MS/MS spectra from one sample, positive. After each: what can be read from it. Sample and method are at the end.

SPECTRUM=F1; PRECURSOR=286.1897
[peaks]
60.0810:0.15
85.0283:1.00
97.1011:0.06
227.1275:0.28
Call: Low-mass fragments fit 97.1011 C7H13+, 85.0283 C4H5O2+, 60.0810 C3H10N+. Commonly read as 85.0283 (the acylcarnitine marker), though other structures fit. No confident formula. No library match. Retention 11.3 min.

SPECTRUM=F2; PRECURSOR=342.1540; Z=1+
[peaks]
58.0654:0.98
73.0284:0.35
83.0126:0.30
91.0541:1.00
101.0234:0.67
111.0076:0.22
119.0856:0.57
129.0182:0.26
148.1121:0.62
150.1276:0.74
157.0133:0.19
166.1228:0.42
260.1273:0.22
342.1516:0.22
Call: Precursor loses C6H8O6 to 166.1228. Ranked ion formulas (unconfirmed): C16H24NO7+ 0.85. Under C16H24NO7+: fragments: 260.1273 C15H18NO3+, 166.1228 C10H16NO+, 157.0133 C6H5O5+, 150.1276 C10H16N+, 129.0182 C5H5O4+, 119.0856 C9H11+, 111.0076 C5H3O3+, 101.0234 C4H5O3+, 91.0541 C7H7+, 83.0126 C4H3O2+, 73.0284 C3H5O2+. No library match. Retention 11.3 min.

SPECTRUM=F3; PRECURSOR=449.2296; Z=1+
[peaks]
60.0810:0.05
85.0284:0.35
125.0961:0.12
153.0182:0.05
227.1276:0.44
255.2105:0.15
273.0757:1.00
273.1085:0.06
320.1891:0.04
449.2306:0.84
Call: Low-mass fragments fit 125.0961 C8H13O+, 85.0284 C4H5O2+, 60.0810 C3H10N+. Commonly read as 85.0284 (the acylcarnitine marker), though other structures fit. No confident formula. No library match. Retention 10.8 min.

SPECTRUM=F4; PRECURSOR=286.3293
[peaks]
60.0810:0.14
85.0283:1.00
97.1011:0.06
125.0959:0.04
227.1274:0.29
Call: Low-mass fragments fit 85.0283 C4H5O2+, 60.0810 C3H10N+. Commonly read as 85.0283 (the acylcarnitine marker), though other structures fit. No confident formula. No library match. Retention 11.2 min.

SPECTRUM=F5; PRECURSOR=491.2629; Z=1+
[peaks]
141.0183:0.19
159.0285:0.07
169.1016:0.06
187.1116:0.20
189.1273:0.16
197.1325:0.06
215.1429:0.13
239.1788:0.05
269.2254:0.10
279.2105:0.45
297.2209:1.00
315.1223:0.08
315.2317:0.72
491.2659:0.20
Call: Ion formula C27H39O8+; adduct and structure open. A better scan would help confirm this. Retention 10.9 min.
Peaks: 141.0183: C6H5O4+; 159.0285: C6H7O5+; 169.1016: C13H13+; 187.1116: C13H15O+; 189.1273: C13H17O+; 197.1325: C15H17+; 215.1429: C15H19O+; 239.1788: C18H23+; 269.2254: C20H29+; 279.2105: C21H27+; 297.2209: C21H29O+; 315.1223: C18H19O5+; 315.2317: C21H31O2+; 491.2659: C27H39O8+ (precursor)

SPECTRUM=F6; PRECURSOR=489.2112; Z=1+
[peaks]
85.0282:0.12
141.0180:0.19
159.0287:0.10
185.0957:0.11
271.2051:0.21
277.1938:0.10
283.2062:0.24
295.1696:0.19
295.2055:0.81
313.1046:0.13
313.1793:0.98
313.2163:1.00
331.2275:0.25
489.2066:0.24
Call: Best ion formula, uncertain: C26H33O9+. Retention 11.1 min.
Peaks: 85.0282: C4H5O2+; 141.0180: C6H5O4+; 159.0287: C6H7O5+; 185.0957: C13H13O+; 271.2051: C19H27O+; 283.2062: C20H27O+; 295.1696: C20H23O2+; 295.2055: C21H27O+; 313.1793: C20H25O3+; 313.2163: C21H29O2+; 489.2066: C26H33O9+ (precursor)

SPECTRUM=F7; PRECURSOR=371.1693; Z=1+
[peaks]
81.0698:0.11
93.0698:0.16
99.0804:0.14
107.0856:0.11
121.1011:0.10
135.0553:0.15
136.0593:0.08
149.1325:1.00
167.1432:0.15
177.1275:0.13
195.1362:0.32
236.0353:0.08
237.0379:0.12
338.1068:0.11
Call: Best ion formula, uncertain: C18H27O8+. Retention 10.8 min.
Peaks: 81.0698: C6H9+; 93.0698: C7H9+; 99.0804: C6H11O+; 107.0856: C8H11+; 121.1011: C9H13+; 149.1325: C11H17+; 167.1432: C11H19O+; 177.1275: C12H17O+

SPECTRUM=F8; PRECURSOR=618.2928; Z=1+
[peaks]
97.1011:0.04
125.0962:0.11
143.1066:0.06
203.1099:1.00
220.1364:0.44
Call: Low-mass fragments fit 143.1066 C8H15O2+, 125.0962 C8H13O+. Ranked ion formulas (unconfirmed): C29H48NO11S+ 0.09. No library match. Retention 10.8 min.

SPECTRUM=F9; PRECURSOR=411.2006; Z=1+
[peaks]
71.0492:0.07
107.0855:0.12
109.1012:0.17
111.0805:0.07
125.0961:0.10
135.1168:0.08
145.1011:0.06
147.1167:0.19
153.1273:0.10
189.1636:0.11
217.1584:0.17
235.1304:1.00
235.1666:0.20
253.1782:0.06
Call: Best ion formula, uncertain: C21H31O8+. Some main peaks are unassigned, so the spectrum may be mixed. Retention 11.3 min.

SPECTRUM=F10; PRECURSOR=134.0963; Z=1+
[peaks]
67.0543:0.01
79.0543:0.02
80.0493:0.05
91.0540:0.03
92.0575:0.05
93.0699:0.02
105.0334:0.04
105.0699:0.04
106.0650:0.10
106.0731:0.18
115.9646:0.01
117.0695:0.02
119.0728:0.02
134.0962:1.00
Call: Ion formula C9H12N+; adduct and structure open. May be an in-source fragment. Retention 10.7 min.
Peaks: 67.0543: C5H7+ (loss of C4H5N); 79.0543: C6H7+ (loss of C3H5N); 80.0493: C5H6N+ (loss of C4H6); 91.0540: C7H7+ (loss of C2H5N); 93.0699: C7H9+ (loss of C2H3N); 105.0699: C8H9+ (loss of CH3N); 106.0650: C7H8N+ (loss of C2H4); 117.0695: C9H9+ (loss of NH3); 119.0728: C8H9N+•; 134.0962: C9H12N+ (precursor)

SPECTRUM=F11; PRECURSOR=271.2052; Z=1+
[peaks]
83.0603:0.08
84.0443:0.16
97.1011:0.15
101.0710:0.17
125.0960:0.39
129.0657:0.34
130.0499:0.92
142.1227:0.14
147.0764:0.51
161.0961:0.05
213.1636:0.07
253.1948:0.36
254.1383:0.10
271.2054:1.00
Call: Ion formula C19H27O+; adduct and structure open. A better scan would help confirm this. Retention 11.0 min.

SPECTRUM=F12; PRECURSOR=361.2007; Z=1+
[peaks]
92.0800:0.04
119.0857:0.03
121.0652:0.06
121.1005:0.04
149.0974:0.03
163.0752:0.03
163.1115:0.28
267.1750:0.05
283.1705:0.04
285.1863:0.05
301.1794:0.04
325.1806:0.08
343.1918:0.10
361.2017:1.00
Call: Tentatively CC12CCC(=O)CC1=CCC1C2C(=O)CC2(C)C1CCC2(O)C(=O)CO (C21H28O5, [M+H]+). Likely class: Steroids and steroid derivatives. Retention 11.2 min.
Peaks: 119.0857: C9H11+; 121.0652: C8H9O+; 121.1005: C9H13+; 163.0752: C10H11O2+; 163.1115: C11H15O+; 267.1750: C19H23O+ (loss of C2H6O4); 301.1794: C19H25O3+ (loss of C2H4O2); 325.1806: C21H25O3+ (loss of 2 H2O); 361.2017: C21H29O5+ (precursor)
Chance of each structure for C21H28O5 [M+H]+: CC12CCC(=O)CC1=CCC1C2C(=O)CC2(C)C1CCC2(O)C(=O)CO 0.56; CC12CCC(=O)C=C1CCC1C2C(O)CC2(C)C1CC1OC12C(=O)CO 0.05; none of these 0.39

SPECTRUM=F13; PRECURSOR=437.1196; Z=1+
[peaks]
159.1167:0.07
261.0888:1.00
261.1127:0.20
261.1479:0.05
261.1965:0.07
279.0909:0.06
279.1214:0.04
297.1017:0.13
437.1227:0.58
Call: Precursor loses C6H8O6 to 261.0888. Low-mass fragments fit 159.1167 C12H15+. No confident formula. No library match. Retention 10.8 min.

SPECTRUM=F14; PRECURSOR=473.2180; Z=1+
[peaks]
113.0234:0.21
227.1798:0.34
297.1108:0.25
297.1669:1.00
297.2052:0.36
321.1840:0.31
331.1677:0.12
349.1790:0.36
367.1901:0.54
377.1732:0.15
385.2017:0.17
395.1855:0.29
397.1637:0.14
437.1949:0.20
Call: Low-mass fragments fit 113.0234 C5H5O3+. No confident formula. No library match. Retention 11.3 min.

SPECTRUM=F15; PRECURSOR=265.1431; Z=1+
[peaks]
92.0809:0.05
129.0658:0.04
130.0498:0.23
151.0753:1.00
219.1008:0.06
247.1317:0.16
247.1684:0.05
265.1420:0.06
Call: [M+H]+ of C15H20O4; a weak lead is Gamma-CEHC, Cc1c(O)cc2c(c1C)OC(C)(CCC(=O)O)CC2 or something close to it. Retention 11.1 min.
Peaks: 151.0753: C9H11O2+; 219.1008: C13H15O3+ (loss of C2H6O); 265.1420: C15H21O4+ (precursor)
Chance of each structure for C15H20O4 [M+H]+: Gamma-CEHC, Cc1c(O)cc2c(c1C)OC(C)(CCC(=O)O)CC2 0.29; Cc1cc(O)c(C)c2c1OC(C)(CCC(=O)O)CC2 0.09; none of these 0.62

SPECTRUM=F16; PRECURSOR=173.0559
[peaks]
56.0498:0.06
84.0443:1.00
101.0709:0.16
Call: Ion formula C6H9N2O4+; adduct and structure open. Likely class: Carboxylic acids and derivatives. Retention 11.1 min.
Peaks: 56.0498: C3H6N+; 84.0443: C4H6NO+ (loss of C2H3NO3); 101.0709: C4H9N2O+ (loss of C2O3)
Chance of each structure for C6H10N2O5 [M+H-H2O]+: N-carbamyl-glutamine, NC(=O)NC(CCC(=O)O)C(=O)O 0.22; none of these 0.78

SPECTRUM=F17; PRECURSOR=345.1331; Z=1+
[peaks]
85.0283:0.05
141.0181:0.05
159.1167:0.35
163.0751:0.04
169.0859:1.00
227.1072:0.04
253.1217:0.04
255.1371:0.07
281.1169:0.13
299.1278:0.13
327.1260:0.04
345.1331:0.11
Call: Best ion formula, uncertain: C19H21O6+. A better scan would help confirm this. Retention 10.8 min.
Peaks: 85.0283: C4H5O2+; 141.0181: C6H5O4+; 159.1167: C12H15+; 163.0751: C10H11O2+; 169.0859: C9H13O3+; 227.1072: C15H15O2+; 253.1217: C17H17O2+ (loss of C2H4O4); 255.1371: C17H19O2+ (loss of C2H2O4); 281.1169: C18H17O3+ (loss of CH2O2 + H2O); 299.1278: C18H19O4+ (loss of CH2O2); 345.1331: C19H21O6+ (precursor)

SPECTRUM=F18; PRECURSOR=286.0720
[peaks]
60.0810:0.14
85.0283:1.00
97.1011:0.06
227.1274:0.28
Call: Low-mass fragments fit 85.0283 C4H5O2+, 60.0810 C3H10N+. Commonly read as 85.0283 (the acylcarnitine marker), though other structures fit. No confident formula. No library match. Retention 11.1 min.

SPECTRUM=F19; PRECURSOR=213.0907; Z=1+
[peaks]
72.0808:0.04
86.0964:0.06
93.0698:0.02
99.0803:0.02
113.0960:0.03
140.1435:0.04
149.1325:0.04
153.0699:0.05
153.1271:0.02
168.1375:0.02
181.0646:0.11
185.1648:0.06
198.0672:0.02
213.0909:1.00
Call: Precursor loses CH4O to 181.0646, C2H4O2 to 153.0699. Low-mass fragments fit 93.0698 C7H9+, 86.0964 C5H12N+, 72.0808 C4H10N+. Commonly read as 86.0964 (leucine or isoleucine immonium), though other structures fit. No confident formula. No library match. Retention 10.8 min.

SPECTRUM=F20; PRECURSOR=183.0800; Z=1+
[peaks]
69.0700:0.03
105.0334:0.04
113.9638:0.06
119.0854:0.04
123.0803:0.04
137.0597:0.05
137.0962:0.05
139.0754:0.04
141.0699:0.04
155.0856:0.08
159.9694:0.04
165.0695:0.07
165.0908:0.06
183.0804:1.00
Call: Likely formula C13H10O ([M+H]+, ion C13H11O+). Retention 11.2 min.

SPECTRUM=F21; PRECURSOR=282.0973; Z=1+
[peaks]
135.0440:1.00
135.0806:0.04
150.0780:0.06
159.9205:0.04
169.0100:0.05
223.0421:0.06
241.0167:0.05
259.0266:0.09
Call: Ranked ion formulas (unconfirmed): C13H16NO6+ 0.25. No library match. Retention 10.8 min.

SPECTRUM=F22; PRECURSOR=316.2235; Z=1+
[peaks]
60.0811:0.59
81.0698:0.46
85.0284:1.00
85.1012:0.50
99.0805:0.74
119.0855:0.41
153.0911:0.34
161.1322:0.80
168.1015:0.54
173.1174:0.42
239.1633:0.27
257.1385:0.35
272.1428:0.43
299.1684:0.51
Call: Low-mass fragments fit 173.1174 C9H17O3+, 161.1322 C12H17+, 153.0911 C9H13O2+, 119.0855 C9H11+, 99.0805 C6H11O+, 85.1012 C6H13+, 85.0284 C4H5O2+, 81.0698 C6H9+, 60.0811 C3H10N+. Commonly read as 85.0284 (the acylcarnitine marker), though other structures fit. No confident formula. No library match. Retention 11.1 min.

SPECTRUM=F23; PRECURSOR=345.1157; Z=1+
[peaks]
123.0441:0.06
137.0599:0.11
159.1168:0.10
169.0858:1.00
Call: Low-mass fragments fit 159.1168 C12H15+, 137.0599 C8H9O2+, 123.0441 C7H7O2+. Ranked ion formulas (unconfirmed): C19H21O4S+ 0.28. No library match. Retention 10.8 min.

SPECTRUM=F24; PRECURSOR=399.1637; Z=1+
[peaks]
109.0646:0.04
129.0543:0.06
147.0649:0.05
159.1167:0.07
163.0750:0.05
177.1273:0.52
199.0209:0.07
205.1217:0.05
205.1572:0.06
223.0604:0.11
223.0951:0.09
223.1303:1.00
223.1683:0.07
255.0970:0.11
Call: Best ion formula, uncertain: C17H28NaO9+. A better scan would help confirm this. Retention 10.9 min.
Peaks: 109.0646: C7H9O+; 129.0543: C6H9O3+; 147.0649: C6H11O4+; 159.1167: C12H15+; 163.0750: C10H11O2+; 177.1273: C12H17O+; 199.0209: C6H8NaO6+; 205.1217: C13H17O2+; 205.1572: C12H22NaO+; 223.1303: C11H20NaO3+; 223.1683: C14H23O2+

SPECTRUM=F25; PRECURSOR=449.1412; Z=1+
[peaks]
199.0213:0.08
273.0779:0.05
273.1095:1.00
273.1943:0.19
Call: Best ion formula, uncertain: C20H26NaO10+. Likely class: Organooxygen compounds. Retention 11.0 min.
Peaks: 199.0213: C6H8NaO6+; 273.1095: C14H18NaO4+

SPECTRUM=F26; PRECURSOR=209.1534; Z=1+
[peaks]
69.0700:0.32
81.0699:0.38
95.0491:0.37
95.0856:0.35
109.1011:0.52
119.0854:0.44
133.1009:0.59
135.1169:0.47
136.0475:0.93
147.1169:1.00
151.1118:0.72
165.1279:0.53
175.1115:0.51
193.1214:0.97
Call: Low-mass fragments fit 165.1279 C11H17O+, 151.1118 C10H15O+, 147.1169 C11H15+, 135.1169 C10H15+, 133.1009 C10H13+, 119.0854 C9H11+, 109.1011 C8H13+, 95.0856 C7H11+, 95.0491 C6H7O+, 81.0699 C6H9+, 69.0700 C5H9+. No confident formula. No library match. Retention 10.8 min.

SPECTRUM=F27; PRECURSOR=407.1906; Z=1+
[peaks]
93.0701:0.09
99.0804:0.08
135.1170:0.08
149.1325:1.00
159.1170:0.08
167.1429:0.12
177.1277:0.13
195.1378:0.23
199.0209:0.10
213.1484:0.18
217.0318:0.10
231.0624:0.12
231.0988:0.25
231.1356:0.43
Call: Likely formula C18H30O10 ([M+H]+, ion C18H31O10+). Retention 10.8 min.
Peaks: 93.0701: C7H9+; 99.0804: C6H11O+; 135.1170: C10H15+; 149.1325: C11H17+; 159.1170: C12H15+; 167.1429: C11H19O+; 177.1277: C12H17O+; 195.1378: C12H19O2+; 213.1484: C12H21O3+

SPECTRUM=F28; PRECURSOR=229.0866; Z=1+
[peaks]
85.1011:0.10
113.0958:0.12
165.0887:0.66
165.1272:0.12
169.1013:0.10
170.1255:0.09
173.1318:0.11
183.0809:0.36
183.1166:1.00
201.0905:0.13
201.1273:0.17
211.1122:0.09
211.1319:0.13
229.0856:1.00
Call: Ion formula C9H18NaO3S+; adduct and structure open. This ion alone may not settle the call. Retention 11.3 min.

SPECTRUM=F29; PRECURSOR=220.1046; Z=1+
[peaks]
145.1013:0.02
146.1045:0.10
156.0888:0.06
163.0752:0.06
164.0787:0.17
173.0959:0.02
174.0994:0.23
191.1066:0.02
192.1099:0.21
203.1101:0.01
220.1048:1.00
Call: Ion formula C13H15O3+; adduct and structure open. The selected precursor is its M+1 isotope peak. Retention 10.9 min.

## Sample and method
Species: Homo sapiens
Sample metadata: method: LC-MS/MS positive, data-dependent MS2 setting IE1; treatment: smokers; material: urine
Title: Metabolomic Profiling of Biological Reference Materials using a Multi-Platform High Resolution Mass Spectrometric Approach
Keywords: Metabolomics, Biofluid
